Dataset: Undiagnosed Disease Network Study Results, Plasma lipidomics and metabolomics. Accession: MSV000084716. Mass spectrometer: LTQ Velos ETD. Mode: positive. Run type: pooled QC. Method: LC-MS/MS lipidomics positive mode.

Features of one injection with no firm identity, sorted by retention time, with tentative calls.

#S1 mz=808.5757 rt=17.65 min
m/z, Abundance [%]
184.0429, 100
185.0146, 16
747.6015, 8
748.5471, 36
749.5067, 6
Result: Tentative composition C46H81NO8P+. The selected precursor is its M+2 isotope peak.

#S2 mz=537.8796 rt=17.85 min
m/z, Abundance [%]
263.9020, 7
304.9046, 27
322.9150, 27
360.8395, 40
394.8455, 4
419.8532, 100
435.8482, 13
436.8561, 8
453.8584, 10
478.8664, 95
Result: Likely inorganic or metal-containing ion.

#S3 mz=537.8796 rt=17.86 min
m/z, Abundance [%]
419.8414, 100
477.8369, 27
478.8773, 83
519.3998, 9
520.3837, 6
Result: Likely inorganic or metal-containing ion. A better scan would help confirm this.

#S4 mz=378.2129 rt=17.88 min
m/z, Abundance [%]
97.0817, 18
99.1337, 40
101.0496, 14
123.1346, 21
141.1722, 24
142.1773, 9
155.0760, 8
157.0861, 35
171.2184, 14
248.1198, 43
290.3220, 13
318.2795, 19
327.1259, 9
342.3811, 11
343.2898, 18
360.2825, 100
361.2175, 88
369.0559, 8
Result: Tentative composition C17H32NO8+. A better scan would help confirm this.

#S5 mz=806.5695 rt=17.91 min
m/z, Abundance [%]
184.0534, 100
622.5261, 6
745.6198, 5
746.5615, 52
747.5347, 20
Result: Tentative composition C46H81NO8P+.

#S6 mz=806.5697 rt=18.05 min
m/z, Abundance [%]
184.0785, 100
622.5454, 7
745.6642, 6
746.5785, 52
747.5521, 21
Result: Tentative composition C46H81NO8P+. A better scan would help confirm this. Some main peaks are unassigned, so the spectrum may be mixed.

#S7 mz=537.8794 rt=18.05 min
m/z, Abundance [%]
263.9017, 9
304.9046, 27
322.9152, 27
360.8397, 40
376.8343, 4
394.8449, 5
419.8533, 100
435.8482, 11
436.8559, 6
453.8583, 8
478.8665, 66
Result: Likely inorganic or metal-containing ion.

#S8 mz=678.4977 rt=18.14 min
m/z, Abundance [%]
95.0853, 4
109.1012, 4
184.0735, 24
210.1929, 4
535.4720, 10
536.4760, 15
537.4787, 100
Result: Tentative composition C36H71NO8P+. The selected precursor is its M+2 isotope peak.

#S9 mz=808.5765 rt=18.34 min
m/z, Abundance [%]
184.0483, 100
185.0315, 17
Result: Tentative composition C46H81NO8P+. The selected precursor is its M+2 isotope peak.

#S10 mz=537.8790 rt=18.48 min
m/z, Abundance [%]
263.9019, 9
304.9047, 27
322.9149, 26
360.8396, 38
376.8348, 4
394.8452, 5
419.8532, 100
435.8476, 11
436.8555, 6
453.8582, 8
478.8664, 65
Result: Likely inorganic or metal-containing ion.

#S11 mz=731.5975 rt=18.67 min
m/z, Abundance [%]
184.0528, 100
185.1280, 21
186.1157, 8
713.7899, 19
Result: Tentatively the lipid SM 36:2;O2 (C41H81N2O6P, [M+H]+). The selected precursor is its M+2 isotope peak.

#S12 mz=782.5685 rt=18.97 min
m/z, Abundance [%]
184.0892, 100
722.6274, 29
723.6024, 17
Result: C44H81NO8P+; most likely C44H80NO8P as [M+H]+. No structure assigned.

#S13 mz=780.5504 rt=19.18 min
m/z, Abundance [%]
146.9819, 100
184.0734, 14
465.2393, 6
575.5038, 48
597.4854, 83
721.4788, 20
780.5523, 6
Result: C42H80NNaO8P+; most likely C42H80NO8P as [M+Na]+. No structure assigned.
Peak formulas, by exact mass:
  m/z 780.5523 C42H80NNaO8P+ (precursor)
  m/z 721.4788 C39H71NaO8P+ (C3H9N lost)
  m/z 465.2393 C23H39NaO6P+
  m/z 146.9819 C2H5NaO4P+

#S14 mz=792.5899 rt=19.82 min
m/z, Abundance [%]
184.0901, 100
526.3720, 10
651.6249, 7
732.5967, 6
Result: Tentative composition C46H83NO7P+.

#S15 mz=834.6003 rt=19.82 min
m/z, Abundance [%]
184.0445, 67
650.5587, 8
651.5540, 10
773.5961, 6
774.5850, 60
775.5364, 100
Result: Tentative composition C48H85NO8P+. A better scan would help confirm this.

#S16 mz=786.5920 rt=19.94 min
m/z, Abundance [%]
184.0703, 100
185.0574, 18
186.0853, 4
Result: Tentative composition C44H83NO8P+. The selected precursor is its M+2 isotope peak.

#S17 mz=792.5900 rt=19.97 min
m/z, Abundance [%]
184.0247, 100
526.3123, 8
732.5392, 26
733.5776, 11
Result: Tentative composition C46H83NO7P+.

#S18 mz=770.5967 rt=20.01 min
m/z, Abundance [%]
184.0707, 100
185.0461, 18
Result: Tentative composition C44H83NO7P+. The selected precursor is its M+2 isotope peak.

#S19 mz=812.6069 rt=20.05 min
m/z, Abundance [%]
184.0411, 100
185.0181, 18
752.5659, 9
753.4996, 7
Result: Tentative composition C46H85NO8P+. The selected precursor is its M+2 isotope peak.

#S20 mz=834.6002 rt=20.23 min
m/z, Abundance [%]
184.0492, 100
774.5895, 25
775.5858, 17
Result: C48H85NO8P+; most likely C48H84NO8P as [M+H]+. No structure assigned. Likely class: Glycerophospholipids. A better scan would help confirm this.
Peak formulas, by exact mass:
  m/z 775.5858 C46H82NO6P+•

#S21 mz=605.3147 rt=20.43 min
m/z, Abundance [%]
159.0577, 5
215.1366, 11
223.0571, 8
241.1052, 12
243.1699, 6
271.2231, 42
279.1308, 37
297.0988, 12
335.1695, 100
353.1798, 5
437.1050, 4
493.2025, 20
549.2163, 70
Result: The ion is C33H51O6P2+. A better scan would help confirm this.

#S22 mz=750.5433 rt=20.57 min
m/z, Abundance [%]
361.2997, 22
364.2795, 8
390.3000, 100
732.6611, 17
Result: Tentative composition C43H77NO7P+. A better scan would help confirm this.
Peak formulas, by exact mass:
  m/z 390.3000 C24H40NO3+

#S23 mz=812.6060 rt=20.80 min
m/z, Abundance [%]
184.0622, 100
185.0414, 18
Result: Tentative composition C46H85NO8P+. The selected precursor is its M+2 isotope peak.

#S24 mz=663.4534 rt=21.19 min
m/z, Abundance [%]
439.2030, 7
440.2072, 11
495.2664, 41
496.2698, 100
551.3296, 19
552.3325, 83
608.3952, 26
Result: Likely Tris(2,4-di-tert-butylphenyl)phosphate, CC(C)(C)c1ccc(OP(=O)(Oc2ccc(C(C)(C)C)cc2C(C)(C)C)Oc2ccc(C(C)(C)C)cc2C(C)(C)C)c(C(C)(C)C)c1 (C42H63O4P, [M+H]+).

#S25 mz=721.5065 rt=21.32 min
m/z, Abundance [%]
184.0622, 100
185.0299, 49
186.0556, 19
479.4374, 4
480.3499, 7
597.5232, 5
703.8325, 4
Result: Tentative composition C38H73O12+. A better scan would help confirm this.
